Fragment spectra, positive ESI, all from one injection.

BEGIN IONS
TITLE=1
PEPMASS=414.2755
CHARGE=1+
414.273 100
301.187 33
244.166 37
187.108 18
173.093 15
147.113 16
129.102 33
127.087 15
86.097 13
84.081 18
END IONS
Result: Low-mass fragments fit 147.113 C6H15N2O2+, 129.102 C6H13N2O+, 127.087 C6H11N2O+, 86.097 C5H12N+, 84.081 C5H10N+. Possible markers: 86.097 (leucine or isoleucine immonium), 84.081 (lysine or pipecolate immonium). No formula scored well. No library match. Eluted at 85 s.

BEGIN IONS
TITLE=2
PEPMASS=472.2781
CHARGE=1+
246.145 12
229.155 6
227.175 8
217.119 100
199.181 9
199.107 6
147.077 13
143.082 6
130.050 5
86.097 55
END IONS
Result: Low-mass fragments fit 147.077 C5H11N2O3+, 143.082 C6H11N2O2+, 130.050 C5H8NO3+, 86.097 C5H12N+. Possible markers: 86.097 (leucine or isoleucine immonium). No formula scored well. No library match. Eluted at 113 s.

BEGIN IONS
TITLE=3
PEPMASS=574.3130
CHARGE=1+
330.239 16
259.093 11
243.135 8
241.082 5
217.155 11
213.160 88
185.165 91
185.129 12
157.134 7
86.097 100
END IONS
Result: Low-mass fragments fit 157.134 C8H17N2O+, 86.097 C5H12N+. Possible markers: 86.097 (leucine or isoleucine immonium). Ranked ion formulas (unconfirmed): C30H44N3O8+, score 0.25. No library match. Eluted at 127 s.

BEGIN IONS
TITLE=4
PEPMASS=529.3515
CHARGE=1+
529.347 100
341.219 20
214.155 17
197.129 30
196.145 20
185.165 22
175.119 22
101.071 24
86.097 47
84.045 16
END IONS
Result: Low-mass fragments fit 101.071 C4H9N2O+, 86.097 C5H12N+, 84.045 C4H6NO+. Possible markers: 86.097 (leucine or isoleucine immonium), 84.045 (glutamate or glutamine fragment). No formula scored well. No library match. Eluted at 136 s.

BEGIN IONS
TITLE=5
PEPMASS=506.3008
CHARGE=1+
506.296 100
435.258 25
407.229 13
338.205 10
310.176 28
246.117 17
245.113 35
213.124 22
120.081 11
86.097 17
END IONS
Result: Low-mass fragments fit 120.081 C8H10N+, 86.097 C5H12N+. Possible markers: 120.081 (phenylalanine immonium), 86.097 (leucine or isoleucine immonium). No formula scored well. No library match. Eluted at 142 s.

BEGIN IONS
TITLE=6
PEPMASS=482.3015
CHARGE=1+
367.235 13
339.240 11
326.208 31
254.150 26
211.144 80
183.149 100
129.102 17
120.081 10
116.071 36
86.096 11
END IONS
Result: Low-mass fragments fit 129.102 C6H13N2O+, 120.081 C8H10N+, 116.071 C5H10NO2+, 86.096 C5H12N+. Ranked ion formulas (unconfirmed): C28H40N3O4+, score 0.30. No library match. Eluted at 151 s.

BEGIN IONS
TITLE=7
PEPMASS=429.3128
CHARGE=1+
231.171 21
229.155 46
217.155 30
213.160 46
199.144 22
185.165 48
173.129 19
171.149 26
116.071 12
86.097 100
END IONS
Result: Low-mass fragments fit 173.129 C8H17N2O2+, 116.071 C5H10NO2+, 86.097 C5H12N+. Possible markers: 86.097 (leucine or isoleucine immonium). Ranked ion formulas (unconfirmed): C26H41N2O3+, score 0.18. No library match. Eluted at 152 s.

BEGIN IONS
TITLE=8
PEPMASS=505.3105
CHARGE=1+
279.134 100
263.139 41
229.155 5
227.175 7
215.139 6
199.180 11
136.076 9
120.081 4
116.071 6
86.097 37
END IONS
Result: Ranked ion formulas (unconfirmed): C28H45N2O4S+, score 0.69. If C28H45N2O4S+: assigned ions: 279.134 C14H19N2O4+, 263.139 C14H19N2O3+, 229.155 C11H21N2O3+, 227.175 C12H23N2O2+, 215.139 C10H19N2O3+, 199.180 C11H23N2O+, 136.076 C8H10NO+, 120.081 C8H10N+, 116.071 C5H10NO2+, 86.097 C5H12N+. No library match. Eluted at 155 s.

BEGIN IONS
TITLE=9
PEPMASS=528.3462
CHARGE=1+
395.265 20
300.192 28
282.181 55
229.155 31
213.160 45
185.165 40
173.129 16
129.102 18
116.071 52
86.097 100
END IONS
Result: Low-mass fragments fit 173.129 C8H17N2O2+, 116.071 C5H10NO2+, 86.097 C5H12N+. Possible markers: 86.097 (leucine or isoleucine immonium). No formula scored well. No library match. Eluted at 158 s.

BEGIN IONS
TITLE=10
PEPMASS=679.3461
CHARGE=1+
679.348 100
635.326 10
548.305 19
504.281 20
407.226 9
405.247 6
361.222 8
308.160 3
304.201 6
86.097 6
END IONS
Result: Tentative composition C30H52N6NaO8S+. Another ion of the same compound would help confirm this. (p = 0.72). Eluted at 167 s.
Peak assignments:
- m/z 679.348 C30H52N6NaO8S+ precursor
- m/z 308.160 C15H22N3O4+
- m/z 304.201 C15H27N3NaO2+
- m/z 86.097 C5H12N+

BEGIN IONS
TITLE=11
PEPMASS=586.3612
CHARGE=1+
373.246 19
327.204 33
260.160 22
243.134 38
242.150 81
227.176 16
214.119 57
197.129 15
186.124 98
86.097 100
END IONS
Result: Low-mass fragments fit 86.097 C5H12N+. Possible markers: 86.097 (leucine or isoleucine immonium). No formula scored well. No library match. Eluted at 168 s.

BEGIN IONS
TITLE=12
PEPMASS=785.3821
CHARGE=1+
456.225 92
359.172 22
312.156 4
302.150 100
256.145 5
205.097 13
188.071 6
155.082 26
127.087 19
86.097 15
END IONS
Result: Low-mass fragments fit 155.082 C7H11N2O2+, 127.087 C6H11N2O+, 86.097 C5H12N+. No formula scored well. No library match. Eluted at 176 s.

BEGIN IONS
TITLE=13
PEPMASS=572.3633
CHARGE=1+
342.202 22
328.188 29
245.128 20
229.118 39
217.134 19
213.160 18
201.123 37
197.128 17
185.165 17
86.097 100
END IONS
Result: Ion C27H50N5O8+, likely [M+H]+ of C27H49N5O8; structure open. A better scan would help confirm this. (p = 0.80). Eluted at 187 s.
Peak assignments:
- m/z 342.202 C16H28N3O5+
- m/z 328.188 C15H26N3O5+
- m/z 245.128 C14H17N2O2+
- m/z 229.118 C10H17N2O4+
- m/z 217.134 C13H17N2O+
- m/z 213.160 C11H21N2O2+
- m/z 201.123 C9H17N2O3+
- m/z 197.128 C10H17N2O2+
- m/z 185.165 C10H21N2O+
- m/z 86.097 C5H12N+

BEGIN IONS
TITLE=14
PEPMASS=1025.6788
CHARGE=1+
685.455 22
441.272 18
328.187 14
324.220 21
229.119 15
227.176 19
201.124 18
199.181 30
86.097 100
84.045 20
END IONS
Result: Low-mass fragments fit 86.097 C5H12N+, 84.045 C4H6NO+. Possible markers: 86.097 (leucine or isoleucine immonium), 84.045 (glutamate or glutamine fragment). No formula scored well. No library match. Eluted at 337 s.

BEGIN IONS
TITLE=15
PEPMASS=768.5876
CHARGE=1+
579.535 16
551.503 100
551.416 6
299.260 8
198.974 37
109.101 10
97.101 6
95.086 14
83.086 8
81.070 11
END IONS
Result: Low-mass fragments fit 109.101 C8H13+, 97.101 C7H13+, 95.086 C7H11+, 83.086 C6H11+, 81.070 C6H9+. No formula scored well. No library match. Eluted at 360 s.

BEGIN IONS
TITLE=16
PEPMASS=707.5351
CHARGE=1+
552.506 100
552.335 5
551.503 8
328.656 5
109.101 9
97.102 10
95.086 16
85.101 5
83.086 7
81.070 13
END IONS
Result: Tentative composition C37H76N2O8P+. Eluted at 386 s.

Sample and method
Species: Bacillus subtilis
Mass spectrometer: Q Exactive
Preparation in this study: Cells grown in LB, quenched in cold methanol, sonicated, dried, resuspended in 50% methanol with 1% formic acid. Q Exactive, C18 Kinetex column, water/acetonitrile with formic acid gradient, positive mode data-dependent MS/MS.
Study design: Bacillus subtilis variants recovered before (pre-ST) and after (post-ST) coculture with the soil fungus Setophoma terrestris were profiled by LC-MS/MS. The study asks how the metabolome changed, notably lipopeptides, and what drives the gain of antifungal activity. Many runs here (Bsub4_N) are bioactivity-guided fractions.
Study: Bacillus-Fungus interaction IV
Keywords: metabolomics, microbial ecology, chemical ecology
